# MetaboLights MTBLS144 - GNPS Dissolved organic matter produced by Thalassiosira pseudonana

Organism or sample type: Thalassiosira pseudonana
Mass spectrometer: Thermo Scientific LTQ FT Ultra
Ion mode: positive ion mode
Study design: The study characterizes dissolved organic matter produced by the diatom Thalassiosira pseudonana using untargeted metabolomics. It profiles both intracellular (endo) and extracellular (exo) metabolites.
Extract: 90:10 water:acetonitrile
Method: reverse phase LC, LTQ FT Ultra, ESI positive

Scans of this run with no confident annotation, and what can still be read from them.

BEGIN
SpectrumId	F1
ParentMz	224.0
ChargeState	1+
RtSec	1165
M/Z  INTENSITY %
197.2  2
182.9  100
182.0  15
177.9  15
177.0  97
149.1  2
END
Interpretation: Likely inorganic or metal-containing ion. A better scan would help confirm this.

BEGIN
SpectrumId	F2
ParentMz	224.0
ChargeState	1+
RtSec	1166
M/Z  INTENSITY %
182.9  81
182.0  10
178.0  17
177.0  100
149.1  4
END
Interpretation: Likely inorganic or metal-containing ion. A better scan would help confirm this.

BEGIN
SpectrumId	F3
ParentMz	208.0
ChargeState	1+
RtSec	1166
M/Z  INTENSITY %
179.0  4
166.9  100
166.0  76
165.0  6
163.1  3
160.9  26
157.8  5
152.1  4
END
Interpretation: Likely inorganic or metal-containing ion. A better scan would help confirm this.

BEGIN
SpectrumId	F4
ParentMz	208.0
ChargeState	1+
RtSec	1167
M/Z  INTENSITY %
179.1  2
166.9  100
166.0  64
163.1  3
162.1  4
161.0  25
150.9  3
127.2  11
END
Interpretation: Likely inorganic or metal-containing ion. A better scan would help confirm this.

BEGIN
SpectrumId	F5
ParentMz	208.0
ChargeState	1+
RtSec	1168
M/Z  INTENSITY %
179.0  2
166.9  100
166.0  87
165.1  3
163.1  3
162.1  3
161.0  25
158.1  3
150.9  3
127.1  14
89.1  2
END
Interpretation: Likely inorganic or metal-containing ion. A better scan would help confirm this.

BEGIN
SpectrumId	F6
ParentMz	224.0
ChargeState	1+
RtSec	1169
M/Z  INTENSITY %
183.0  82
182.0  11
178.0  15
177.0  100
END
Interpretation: Likely inorganic or metal-containing ion.

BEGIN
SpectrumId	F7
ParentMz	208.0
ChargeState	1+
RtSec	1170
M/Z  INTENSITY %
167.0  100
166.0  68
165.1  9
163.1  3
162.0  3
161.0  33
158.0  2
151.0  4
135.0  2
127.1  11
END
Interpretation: Likely inorganic or metal-containing ion. A better scan would help confirm this.

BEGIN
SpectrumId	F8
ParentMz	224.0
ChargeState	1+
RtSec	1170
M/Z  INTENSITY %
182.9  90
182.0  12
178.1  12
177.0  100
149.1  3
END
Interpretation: Likely inorganic or metal-containing ion. A better scan would help confirm this.

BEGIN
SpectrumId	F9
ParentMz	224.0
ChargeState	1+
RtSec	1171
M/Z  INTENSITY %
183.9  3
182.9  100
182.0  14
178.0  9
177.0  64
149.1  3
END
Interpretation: Likely inorganic or metal-containing ion. A better scan would help confirm this.

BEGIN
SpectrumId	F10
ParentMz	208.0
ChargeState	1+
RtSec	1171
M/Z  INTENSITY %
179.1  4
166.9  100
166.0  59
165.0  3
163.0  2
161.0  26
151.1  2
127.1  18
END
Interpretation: Likely inorganic or metal-containing ion. A better scan would help confirm this.

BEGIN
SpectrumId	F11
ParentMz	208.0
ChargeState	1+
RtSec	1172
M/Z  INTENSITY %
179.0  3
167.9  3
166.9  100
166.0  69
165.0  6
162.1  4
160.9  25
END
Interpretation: Likely inorganic or metal-containing ion. A better scan would help confirm this.

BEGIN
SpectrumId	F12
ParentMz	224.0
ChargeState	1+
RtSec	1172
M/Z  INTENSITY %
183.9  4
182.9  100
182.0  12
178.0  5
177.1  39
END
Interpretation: Likely inorganic or metal-containing ion. A better scan would help confirm this.

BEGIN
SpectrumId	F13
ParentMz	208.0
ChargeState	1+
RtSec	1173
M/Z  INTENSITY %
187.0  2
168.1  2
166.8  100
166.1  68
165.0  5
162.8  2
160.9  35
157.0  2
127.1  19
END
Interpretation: Likely inorganic or metal-containing ion. A better scan would help confirm this.

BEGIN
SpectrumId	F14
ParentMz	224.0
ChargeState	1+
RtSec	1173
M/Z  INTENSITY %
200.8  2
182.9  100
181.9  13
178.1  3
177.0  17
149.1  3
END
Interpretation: Likely inorganic or metal-containing ion.

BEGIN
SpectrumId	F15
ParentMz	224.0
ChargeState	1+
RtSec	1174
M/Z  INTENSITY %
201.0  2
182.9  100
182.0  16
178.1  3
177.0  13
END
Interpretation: Likely inorganic or metal-containing ion. A better scan would help confirm this.

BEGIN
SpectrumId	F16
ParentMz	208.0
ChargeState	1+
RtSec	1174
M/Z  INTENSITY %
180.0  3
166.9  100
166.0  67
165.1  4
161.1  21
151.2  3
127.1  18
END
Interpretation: Likely inorganic or metal-containing ion. A better scan would help confirm this.

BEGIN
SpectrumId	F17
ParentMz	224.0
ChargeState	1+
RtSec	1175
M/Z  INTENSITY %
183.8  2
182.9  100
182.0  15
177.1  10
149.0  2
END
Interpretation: Likely inorganic or metal-containing ion. A better scan would help confirm this.

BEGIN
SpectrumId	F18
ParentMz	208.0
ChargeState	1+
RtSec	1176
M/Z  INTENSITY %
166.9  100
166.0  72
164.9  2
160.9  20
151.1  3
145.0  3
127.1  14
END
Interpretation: Likely inorganic or metal-containing ion. A better scan would help confirm this.

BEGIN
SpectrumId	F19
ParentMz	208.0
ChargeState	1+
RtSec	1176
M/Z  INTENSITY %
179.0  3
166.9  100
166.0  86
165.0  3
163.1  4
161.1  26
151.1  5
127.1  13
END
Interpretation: Likely inorganic or metal-containing ion. A better scan would help confirm this.
